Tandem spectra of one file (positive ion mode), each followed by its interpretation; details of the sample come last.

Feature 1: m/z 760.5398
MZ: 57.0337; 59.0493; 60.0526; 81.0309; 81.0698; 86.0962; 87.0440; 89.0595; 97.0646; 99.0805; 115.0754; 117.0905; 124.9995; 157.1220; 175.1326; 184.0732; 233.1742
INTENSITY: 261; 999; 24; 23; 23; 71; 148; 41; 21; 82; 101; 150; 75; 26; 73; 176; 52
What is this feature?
Fragments with one fitting formula: 117.0905 C6H13O2+, 115.0754 C6H11O2+, 99.0805 C6H11O+, 87.0440 C4H7O2+, 86.0962 C5H12N+, 59.0493 C3H7O+, 57.0337 C3H5O+. No formula scored well. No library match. Retention 285 s.

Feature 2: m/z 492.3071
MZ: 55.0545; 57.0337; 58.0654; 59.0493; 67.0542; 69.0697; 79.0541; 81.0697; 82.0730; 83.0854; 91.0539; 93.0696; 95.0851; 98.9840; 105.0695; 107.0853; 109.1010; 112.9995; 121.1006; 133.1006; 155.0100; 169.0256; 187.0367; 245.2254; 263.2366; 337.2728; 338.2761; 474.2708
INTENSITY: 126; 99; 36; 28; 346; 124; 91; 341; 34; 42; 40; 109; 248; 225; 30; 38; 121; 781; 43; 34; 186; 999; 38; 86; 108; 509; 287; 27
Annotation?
Tentative formulas, best first: C24H47NO7P+, score 0.79. If right, neutral C24H46NO7P, [M+H]+. Under C24H47NO7P+: fragment formulas: 337.2728 C21H37O3+, 263.2366 C18H31O+, 245.2254 C18H29+, 169.0256 C4H10O5P+, 155.0100 C3H8O5P+, 121.1006 C9H13+, 112.9995 CH6O4P+, 109.1010 C8H13+, 98.9840 H4O4P+, 95.0851 C7H11+, 93.0696 C7H9+, 91.0539 C7H7+, 83.0854 C6H11+, 81.0697 C6H9+, 79.0541 C6H7+, 69.0697 C5H9+, 67.0542 C5H7+, 57.0337 C3H5O+, 55.0545 C4H7+. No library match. Retention 249 s.

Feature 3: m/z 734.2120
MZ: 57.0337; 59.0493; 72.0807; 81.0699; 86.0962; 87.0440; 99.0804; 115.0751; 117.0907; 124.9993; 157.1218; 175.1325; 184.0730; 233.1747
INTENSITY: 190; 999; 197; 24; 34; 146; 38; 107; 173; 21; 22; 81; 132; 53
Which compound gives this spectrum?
Fragments with one fitting formula: 117.0907 C6H13O2+, 115.0751 C6H11O2+, 87.0440 C4H7O2+, 72.0807 C4H10N+, 59.0493 C3H7O+, 57.0337 C3H5O+. No formula scored well. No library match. Retention 303 s.

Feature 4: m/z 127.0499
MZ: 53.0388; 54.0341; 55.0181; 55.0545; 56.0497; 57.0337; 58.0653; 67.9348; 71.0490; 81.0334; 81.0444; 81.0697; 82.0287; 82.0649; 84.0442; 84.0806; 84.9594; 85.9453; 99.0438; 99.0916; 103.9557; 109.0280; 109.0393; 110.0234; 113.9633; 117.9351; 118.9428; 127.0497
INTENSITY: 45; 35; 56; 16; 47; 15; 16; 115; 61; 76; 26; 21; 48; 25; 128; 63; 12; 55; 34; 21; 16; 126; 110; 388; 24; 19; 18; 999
label: C4H5+; C3H4N+; C3H3O+; C4H7+; C3H6N+; -; -; -; C4H7O+; -; C4H5N2+; -; C4H4NO+; -; C4H6NO+; -; -; -; -; -; -; -; C5H5N2O+; C5H4NO2+; -; -; -; C5H7N2O2+ (precursor)
What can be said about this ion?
Likely Thymine, Cc1cnc(O)nc1O or a close isomer (C5H6N2O2, [M+H]+). Likely class: Diazines. Retention 402 s.
Ranked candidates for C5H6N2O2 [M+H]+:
  0.43 Thymine, Cc1cnc(O)nc1O
  0.57 none of these

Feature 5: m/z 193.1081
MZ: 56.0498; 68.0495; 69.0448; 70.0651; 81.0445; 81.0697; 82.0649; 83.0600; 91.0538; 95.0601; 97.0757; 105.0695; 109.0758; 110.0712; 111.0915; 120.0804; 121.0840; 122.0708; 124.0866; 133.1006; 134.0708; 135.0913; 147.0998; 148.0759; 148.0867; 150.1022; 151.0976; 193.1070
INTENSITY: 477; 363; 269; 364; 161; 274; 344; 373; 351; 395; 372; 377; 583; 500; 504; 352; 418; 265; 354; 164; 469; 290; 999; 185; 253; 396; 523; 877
label: C3H6N+; C4H6N+; C3H5N2+; C4H8N+; C4H5N2+; C6H9+; C5H8N+; C4H7N2+; C7H7+; C5H7N2+; C5H9N2+; -; C6H9N2+; C5H8N3+; C6H11N2+; C8H10N+; -; C6H8N3+; C6H10N3+; -; C7H8N3+; C8H11N2+; -; -; C8H10N3+; C8H12N3+; C7H11N4+; C9H13N4O+ (precursor)
Identity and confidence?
Ion formula C9H13N4O+; adduct and structure open. Another ion of the same compound would help confirm this. Retention 254 s.

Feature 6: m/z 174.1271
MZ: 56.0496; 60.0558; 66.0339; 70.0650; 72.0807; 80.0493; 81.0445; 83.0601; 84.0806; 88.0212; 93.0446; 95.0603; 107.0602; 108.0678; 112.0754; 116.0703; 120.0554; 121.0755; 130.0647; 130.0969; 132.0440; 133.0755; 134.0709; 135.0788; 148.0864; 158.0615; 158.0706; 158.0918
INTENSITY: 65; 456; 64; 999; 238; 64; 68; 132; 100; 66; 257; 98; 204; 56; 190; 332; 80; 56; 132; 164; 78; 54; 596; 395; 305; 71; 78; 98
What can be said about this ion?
Ion formula probably C12H16N+. Some main peaks are unassigned, so the spectrum may be mixed. Retention 286 s.

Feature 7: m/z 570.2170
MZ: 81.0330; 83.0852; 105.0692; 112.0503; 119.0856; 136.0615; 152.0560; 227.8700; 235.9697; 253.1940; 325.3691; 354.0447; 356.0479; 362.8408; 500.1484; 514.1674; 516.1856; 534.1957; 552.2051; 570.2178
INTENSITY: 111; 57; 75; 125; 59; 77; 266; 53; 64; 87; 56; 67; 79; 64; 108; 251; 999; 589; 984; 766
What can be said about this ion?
Losses from the precursor: 2 H2O to 534.1957, 3 H2O to 516.1856. Fragments with one fitting formula: 136.0615 C5H6N5+, 119.0856 C9H11+, 112.0503 C4H6N3O+, 105.0692 C8H9+, 83.0852 C6H11+, 81.0330 C5H5O+. No formula scored well. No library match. Retention 375 s.

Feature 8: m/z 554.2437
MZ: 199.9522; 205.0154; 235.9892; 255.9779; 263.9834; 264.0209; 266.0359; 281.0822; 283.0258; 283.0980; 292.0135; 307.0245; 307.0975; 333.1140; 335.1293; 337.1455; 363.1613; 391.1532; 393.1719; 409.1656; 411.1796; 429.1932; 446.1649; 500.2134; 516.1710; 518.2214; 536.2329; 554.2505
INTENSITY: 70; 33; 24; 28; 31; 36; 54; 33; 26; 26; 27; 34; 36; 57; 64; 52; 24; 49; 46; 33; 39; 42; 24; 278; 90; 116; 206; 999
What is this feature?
Losses from the precursor: H2O to 536.2329, 3 H2O to 500.2134. Tentative formulas, best first: C27H41ClN3O5S+, score 0.11. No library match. Retention 348 s.

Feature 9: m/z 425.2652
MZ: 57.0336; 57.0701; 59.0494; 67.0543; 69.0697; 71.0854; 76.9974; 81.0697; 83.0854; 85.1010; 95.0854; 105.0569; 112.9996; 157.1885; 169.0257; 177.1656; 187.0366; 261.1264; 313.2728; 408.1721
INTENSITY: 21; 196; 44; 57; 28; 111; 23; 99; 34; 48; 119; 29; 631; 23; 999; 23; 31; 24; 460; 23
label: -; C4H9+; C3H7O+; C5H7+; -; C5H11+; -; C6H9+; -; C6H13+; C7H11+; -; CH6O4P+; -; C4H10O5P+; -; -; -; C19H37O3+; -
What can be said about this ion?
[M+H]+ of C20H41O7P; a weak lead is CCCCCCCCCCCCCCCC(=O)OCC(O)COP(=O)(O)OC or something close to it. Likely class: Glycerophospholipids. Retention 338 s.
Ranked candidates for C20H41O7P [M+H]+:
  0.68 CCCCCCCCCCCCCCCC(=O)OCC(O)COP(=O)(O)OC
  0.03 CCCCCCCCCCCCCCCC(=O)OC(CO)COP(=O)(O)OC (in silico)
  0.29 none of these

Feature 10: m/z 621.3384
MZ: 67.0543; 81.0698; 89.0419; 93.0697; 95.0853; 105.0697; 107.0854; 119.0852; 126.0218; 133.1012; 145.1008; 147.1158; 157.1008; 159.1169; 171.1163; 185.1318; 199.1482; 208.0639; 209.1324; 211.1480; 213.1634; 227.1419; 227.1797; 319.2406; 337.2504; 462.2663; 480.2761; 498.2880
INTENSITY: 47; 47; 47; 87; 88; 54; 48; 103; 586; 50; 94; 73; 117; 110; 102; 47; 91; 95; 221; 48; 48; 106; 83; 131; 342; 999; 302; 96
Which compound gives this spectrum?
Fragments with one fitting formula: 171.1163 C13H15+, 159.1169 C12H15+, 157.1008 C12H13+, 145.1008 C11H13+, 119.0852 C9H11+, 105.0697 C8H9+, 95.0853 C7H11+, 93.0697 C7H9+. No formula scored well. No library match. Retention 346 s.

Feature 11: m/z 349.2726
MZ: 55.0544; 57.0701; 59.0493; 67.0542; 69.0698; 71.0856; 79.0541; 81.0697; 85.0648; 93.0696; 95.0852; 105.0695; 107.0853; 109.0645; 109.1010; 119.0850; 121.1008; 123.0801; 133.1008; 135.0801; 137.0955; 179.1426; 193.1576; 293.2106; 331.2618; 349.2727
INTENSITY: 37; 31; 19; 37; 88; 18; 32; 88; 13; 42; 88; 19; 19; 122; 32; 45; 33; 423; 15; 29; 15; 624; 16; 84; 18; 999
label: C4H7+; C4H9+; -; C5H7+; C5H9+; -; C6H7+; C6H9+; -; C7H9+; C7H11+; -; -; C7H9O+; C8H13+; C9H11+; C9H13+; C8H11O+; -; C9H11O+; -; C12H19O+; -; C18H29O3+; -; C22H37O3+ (precursor)
What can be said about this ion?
[M+H]+ of C22H36O3; a weak lead is 12,15-Epoxy-13,14-dimethyleicosa-10,12,14-trienoic acid, CCCCCc1oc(C=CCCCCCCCCC(=O)O)c(C)c1C or something close to it. Likely class: Fatty Acyls. Retention 268 s.
Ranked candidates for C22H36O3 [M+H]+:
  0.55 12,15-Epoxy-13,14-dimethyleicosa-10,12,14-trienoic acid, CCCCCc1oc(C=CCCCCCCCCC(=O)O)c(C)c1C
  0.45 none of these

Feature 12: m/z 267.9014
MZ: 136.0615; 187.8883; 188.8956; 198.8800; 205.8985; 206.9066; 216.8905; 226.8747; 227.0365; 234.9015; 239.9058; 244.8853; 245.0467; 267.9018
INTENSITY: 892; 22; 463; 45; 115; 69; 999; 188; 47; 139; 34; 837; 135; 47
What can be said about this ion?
Likely inorganic or metal-containing ion. Retention 412 s.

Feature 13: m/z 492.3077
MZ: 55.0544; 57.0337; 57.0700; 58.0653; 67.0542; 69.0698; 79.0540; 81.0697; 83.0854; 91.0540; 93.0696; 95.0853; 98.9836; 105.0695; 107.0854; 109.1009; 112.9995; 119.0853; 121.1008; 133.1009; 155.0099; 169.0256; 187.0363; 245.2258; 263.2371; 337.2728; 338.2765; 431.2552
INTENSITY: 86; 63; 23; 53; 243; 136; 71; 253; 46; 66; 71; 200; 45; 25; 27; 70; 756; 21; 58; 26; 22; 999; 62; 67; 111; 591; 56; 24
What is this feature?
Fragments with one fitting formula: 121.1008 C9H13+, 109.1009 C8H13+, 95.0853 C7H11+, 93.0696 C7H9+, 91.0540 C7H7+, 81.0697 C6H9+, 79.0540 C6H7+, 69.0698 C5H9+, 67.0542 C5H7+, 58.0653 C3H8N+, 57.0337 C3H5O+, 55.0544 C4H7+. Tentative formulas, best first: C24H47NO7P+, score 0.49. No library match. Retention 333 s.

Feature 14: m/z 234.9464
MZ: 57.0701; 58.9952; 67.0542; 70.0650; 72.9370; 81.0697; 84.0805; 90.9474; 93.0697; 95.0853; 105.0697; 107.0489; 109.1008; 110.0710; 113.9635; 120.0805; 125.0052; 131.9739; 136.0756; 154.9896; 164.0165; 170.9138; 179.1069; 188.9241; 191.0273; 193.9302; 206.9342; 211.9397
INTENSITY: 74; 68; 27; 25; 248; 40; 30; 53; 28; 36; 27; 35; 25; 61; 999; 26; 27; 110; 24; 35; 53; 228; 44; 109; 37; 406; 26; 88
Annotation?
Likely inorganic or metal-containing ion. Retention 406 s.

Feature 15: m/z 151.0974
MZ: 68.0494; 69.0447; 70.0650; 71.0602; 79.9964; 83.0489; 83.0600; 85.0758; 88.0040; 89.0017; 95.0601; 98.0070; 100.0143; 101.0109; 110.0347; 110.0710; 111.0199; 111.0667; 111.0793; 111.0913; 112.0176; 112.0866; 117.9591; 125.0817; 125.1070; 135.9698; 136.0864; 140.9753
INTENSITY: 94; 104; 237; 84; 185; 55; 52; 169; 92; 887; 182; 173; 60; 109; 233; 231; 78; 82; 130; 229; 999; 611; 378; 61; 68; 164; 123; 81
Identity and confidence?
Ion formula C7H11N4+; adduct and structure open. This scan alone may not settle the call. Some main peaks are unassigned, so the spectrum may be mixed. Retention 334 s.

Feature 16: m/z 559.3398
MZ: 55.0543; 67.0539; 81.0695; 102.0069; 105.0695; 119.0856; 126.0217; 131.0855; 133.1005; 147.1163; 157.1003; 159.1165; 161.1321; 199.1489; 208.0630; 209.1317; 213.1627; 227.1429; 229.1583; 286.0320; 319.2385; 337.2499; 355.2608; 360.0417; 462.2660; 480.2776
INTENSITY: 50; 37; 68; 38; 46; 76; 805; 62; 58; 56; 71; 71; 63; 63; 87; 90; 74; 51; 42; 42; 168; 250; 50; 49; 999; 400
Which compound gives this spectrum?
Fragments with one fitting formula: 161.1321 C12H17+, 159.1165 C12H15+, 157.1003 C12H13+, 147.1163 C11H15+, 133.1005 C10H13+, 131.0855 C10H11+, 119.0856 C9H11+, 81.0695 C6H9+, 55.0543 C4H7+. No formula scored well. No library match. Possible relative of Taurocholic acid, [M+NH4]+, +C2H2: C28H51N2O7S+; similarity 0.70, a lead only. Retention 306 s.

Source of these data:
Source: Mus musculus
MS platform: Q Exactive
Preparation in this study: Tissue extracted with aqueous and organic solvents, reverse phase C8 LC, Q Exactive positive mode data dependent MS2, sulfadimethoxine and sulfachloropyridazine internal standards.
Material: small intestine contents
Treatment: uninfected control
Method: C8 reverse phase, positive mode, Q Exactive ddMS2
Time: 89 days post infection
Data set: Mice GIMap Small-Intestine Positive
Repository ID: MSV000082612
